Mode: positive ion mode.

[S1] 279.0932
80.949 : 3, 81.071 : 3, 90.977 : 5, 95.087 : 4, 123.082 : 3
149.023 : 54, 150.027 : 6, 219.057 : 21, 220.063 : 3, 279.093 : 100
Tentative composition C18H16OP+. tR 5.0 min.

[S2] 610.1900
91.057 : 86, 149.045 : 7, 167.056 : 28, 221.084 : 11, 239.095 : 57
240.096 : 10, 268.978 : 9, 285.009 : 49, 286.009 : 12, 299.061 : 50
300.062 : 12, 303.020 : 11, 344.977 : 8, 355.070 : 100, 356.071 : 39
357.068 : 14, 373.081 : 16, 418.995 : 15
Reads as siloxane background ion. Estimated probability 0.95. tR 5.1 min.

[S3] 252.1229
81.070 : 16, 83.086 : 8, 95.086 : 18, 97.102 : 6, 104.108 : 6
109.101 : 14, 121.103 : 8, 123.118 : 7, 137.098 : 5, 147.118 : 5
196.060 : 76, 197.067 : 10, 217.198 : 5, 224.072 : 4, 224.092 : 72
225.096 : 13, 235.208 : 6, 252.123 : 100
Likely formula C13H17NO4 ([M+H]+, ion C13H18NO4+). Class: Pyridines and derivatives. Estimated probability 0.89. tR 5.1 min.
Peak assignments: 252.123 C13H18NO4+ (precursor) | 224.092 C11H14NO4+ | 196.060 C9H10NO4+ | 147.118 C11H15+ | 137.098 C9H13O+ | 123.118 C9H15+ | 121.103 C9H13+ | 109.101 C8H13+ | 104.108 C5H14NO+ | 97.102 C7H13+ | 95.086 C7H11+ | 83.086 C6H11+ | 81.070 C6H9+
Candidates for C13H17NO4 [M+H]+, with the chance of each: CCOC(=O)c1cc(C(=O)OCC)c(C)nc1C (0.48) | diethyl 2-ethylpyridine-3,5-dicarboxylate, CCOC(=O)c1cnc(CC)c(C(=O)OCC)c1 (0.07) | not listed (0.45)

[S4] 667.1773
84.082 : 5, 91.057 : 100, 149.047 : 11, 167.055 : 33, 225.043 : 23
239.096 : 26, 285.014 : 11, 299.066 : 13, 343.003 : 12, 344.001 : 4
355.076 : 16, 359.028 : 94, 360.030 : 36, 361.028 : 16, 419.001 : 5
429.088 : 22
Reads as siloxane background ion. Estimated probability 0.95. tR 5.1 min.

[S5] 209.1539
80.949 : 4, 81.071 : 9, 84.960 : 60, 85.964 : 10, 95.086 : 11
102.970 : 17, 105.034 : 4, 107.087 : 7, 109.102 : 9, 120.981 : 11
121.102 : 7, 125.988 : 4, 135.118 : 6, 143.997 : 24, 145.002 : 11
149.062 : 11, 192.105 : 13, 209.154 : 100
Tentative composition C13H21O2+. The call may need more than this one scan. Much of the strong signal is not assigned to this ion. tR 5.2 min.

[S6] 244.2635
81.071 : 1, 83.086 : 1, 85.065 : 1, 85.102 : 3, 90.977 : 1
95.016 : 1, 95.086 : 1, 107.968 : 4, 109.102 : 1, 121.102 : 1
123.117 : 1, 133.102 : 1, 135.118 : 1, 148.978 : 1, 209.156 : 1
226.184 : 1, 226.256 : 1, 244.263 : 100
Tentative composition C15H34NO+. A better scan would help confirm this. tR 5.2 min.

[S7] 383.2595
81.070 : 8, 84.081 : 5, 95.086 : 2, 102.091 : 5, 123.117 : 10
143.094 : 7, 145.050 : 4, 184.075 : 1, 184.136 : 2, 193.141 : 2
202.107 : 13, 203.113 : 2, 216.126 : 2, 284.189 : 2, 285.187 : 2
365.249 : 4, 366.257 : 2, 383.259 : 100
Neutral losses: H2O to 365.249. Small ions: 95.086 C7H11+, 84.081 C5H10N+. No confident formula. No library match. tR 5.3 min.

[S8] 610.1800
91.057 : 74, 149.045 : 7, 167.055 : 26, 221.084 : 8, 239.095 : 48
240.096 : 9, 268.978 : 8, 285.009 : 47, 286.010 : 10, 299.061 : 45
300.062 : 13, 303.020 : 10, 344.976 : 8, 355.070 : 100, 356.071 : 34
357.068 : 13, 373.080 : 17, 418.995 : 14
Reads as siloxane background ion. Estimated probability 0.95. tR 5.3 min.

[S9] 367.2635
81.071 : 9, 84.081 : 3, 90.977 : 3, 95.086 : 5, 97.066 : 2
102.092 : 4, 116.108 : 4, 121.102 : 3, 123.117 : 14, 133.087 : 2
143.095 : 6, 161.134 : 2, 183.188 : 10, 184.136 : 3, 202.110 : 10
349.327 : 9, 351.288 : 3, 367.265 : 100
Small ions: 121.102 C9H13+, 84.081 C5H10N+, 81.071 C6H9+. No confident formula. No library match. tR 5.3 min.

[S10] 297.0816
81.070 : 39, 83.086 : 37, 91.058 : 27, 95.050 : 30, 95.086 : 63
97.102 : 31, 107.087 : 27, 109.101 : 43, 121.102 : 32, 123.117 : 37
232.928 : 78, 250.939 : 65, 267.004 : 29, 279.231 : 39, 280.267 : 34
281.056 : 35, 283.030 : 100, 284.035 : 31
Small ions: 121.102 C9H13+, 107.087 C8H11+, 97.102 C7H13+, 83.086 C6H11+. No confident formula. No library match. tR 5.3 min.

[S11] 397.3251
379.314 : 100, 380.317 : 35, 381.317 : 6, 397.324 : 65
Neutral losses: H2O to 379.314. Tentative formulas, best first: C26H41N2O+, score 0.61. If right, neutral C26H40N2O, [M+H]+. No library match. tR 5.3 min.

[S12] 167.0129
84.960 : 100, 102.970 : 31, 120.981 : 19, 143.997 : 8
Reads as inorganic or metal-containing ion. Estimated probability 0.80. tR 5.3 min.

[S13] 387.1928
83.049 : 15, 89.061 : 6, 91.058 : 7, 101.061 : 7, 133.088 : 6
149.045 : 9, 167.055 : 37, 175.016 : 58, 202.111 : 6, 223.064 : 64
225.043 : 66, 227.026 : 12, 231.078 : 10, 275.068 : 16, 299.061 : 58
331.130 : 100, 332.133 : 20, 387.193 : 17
Tentative composition C21H27N2O5+. Estimated probability 0.57. tR 5.3 min.
Peak assignments: 387.193 C21H27N2O5+ (precursor) | 331.130 C17H19N2O5+ | 275.068 C13H11N2O5+ | 231.078 C12H11N2O3+ | 149.045 C5H9O5+ | 101.061 C5H9O2+ | 83.049 C5H7O+

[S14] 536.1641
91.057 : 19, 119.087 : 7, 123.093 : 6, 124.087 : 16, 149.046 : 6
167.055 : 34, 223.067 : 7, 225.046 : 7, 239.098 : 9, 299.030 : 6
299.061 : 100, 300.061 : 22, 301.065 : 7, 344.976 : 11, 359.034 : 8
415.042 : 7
Reads as siloxane background ion. Estimated probability 0.95. tR 5.4 min.

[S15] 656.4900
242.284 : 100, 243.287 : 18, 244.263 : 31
Tentative formulas, best first: C40H66NO6+, score 0.14. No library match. tR 5.4 min.

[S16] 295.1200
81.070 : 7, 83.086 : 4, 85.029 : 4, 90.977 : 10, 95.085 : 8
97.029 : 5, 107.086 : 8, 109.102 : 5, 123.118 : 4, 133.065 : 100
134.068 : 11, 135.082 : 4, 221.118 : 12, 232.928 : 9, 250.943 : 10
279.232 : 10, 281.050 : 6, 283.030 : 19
Tentative composition C15H19O6+. A better scan would help confirm this. Estimated probability 0.66. tR 5.4 min.
Peak assignments: 221.118 C13H17O3+ | 133.065 C9H9O+ | 123.118 C9H15+ | 109.102 C8H13+ | 107.086 C8H11+ | 97.029 C5H5O2+ | 95.085 C7H11+ | 85.029 C4H5O2+ | 83.086 C6H11+ | 81.070 C6H9+

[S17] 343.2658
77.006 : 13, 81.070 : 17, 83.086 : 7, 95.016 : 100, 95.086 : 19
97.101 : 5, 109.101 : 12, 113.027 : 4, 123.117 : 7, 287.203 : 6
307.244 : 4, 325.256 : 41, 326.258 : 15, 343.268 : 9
Likely formula C20H38O2S ([M+H]+, ion C20H39O2S+). Estimated probability 0.75. tR 5.5 min.
Peak assignments: 343.268 C20H39O2S+ (precursor) | 325.256 C20H37OS+ | 307.244 C20H35S+ | 287.203 C16H31O2S+ | 123.117 C9H15+ | 109.101 C8H13+ | 97.101 C7H13+ | 95.086 C7H11+ | 95.016 C2H7O2S+ | 83.086 C6H11+ | 81.070 C6H9+ | 77.006 C2H5OS+
Candidates for C20H38O2S [M+H]+, with the chance of each: CCCCCC=CCC=CCCCCCCCCS(=O)CCO (in silico) (0.18) | not listed (0.82)

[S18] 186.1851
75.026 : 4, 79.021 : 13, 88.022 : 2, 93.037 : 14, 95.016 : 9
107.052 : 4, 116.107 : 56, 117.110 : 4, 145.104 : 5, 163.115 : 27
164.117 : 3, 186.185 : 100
Likely formula C11H23NO ([M+H]+, ion C11H24NO+). tR 5.5 min.

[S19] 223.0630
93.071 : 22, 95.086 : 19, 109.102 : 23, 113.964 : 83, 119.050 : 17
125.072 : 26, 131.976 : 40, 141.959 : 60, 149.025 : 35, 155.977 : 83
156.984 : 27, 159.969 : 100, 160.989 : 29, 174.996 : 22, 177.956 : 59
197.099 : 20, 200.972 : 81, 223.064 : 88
Reads as inorganic or metal-containing ion. Estimated probability 0.80. tR 5.5 min.

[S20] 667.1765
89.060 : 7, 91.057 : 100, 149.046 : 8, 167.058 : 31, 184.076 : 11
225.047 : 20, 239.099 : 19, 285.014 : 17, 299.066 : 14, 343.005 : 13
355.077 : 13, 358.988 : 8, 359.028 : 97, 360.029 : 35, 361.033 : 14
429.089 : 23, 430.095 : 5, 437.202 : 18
Reads as siloxane background ion. Estimated probability 0.95. tR 5.5 min.

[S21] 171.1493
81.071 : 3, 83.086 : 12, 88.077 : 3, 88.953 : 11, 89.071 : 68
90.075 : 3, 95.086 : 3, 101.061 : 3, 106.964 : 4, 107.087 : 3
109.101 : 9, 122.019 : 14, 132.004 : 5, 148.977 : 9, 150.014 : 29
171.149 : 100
Likely formula C9H18N2O ([M+H]+, ion C9H19N2O+). Estimated probability 0.72. tR 5.5 min.
Peak assignments: 171.149 C9H19N2O+ (precursor) | 109.101 C8H13+ | 107.087 C8H11+ | 95.086 C7H11+ | 89.071 C3H9N2O+ | 88.077 C4H10NO+ | 83.086 C6H11+ | 81.071 C6H9+

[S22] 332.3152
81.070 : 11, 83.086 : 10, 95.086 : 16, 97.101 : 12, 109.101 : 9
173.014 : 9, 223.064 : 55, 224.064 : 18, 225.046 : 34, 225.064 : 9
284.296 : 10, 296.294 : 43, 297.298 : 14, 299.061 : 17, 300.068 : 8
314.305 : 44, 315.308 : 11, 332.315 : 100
Tentative composition C19H42NO3+. A better scan would help confirm this. tR 5.6 min.

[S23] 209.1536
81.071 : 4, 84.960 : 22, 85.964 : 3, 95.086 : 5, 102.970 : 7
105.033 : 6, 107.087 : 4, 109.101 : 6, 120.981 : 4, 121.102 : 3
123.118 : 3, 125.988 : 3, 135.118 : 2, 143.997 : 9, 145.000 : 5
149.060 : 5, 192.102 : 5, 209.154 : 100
Tentative composition C13H21O2+. tR 5.6 min.

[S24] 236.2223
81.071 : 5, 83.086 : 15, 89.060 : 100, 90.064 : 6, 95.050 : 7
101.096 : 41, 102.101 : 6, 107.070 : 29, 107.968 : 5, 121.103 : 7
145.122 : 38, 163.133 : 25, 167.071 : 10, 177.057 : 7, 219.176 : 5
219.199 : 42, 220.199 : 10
[M+NH4]+ of C12H26O3, probably 1-[2-(2-butoxyethoxy)ethoxy]butane, CCCCOCCOCCOCCCC. Estimated probability 0.78. tR 5.6 min.
Peak assignments: 163.133 C8H19O3+ (piece *OCCOCCOCCCC) | 121.103 C9H13+ | 107.070 C4H11O3+ | 101.096 C6H13O+ (piece *CCOCCCC) | 83.086 C6H11+ | 81.071 C6H9+
Candidates for C12H26O3 [M+NH4]+, with the chance of each: 1-[2-(2-butoxyethoxy)ethoxy]butane, CCCCOCCOCCOCCCC (0.78) | not listed (0.22)

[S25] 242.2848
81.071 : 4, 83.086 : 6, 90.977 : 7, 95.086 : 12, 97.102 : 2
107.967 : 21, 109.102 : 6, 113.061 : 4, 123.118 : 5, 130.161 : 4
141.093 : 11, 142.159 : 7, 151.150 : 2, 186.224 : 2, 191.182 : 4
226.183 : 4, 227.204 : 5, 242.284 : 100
The ion is C16H36N+. A better scan would help confirm this. tR 5.6 min.

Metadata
Instrument: Q Exactive
Study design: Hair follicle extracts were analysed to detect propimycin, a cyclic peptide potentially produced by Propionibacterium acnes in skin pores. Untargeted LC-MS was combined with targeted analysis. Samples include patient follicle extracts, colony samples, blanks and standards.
Run type: blank
Study: hair follicles propimycin detection
Tags: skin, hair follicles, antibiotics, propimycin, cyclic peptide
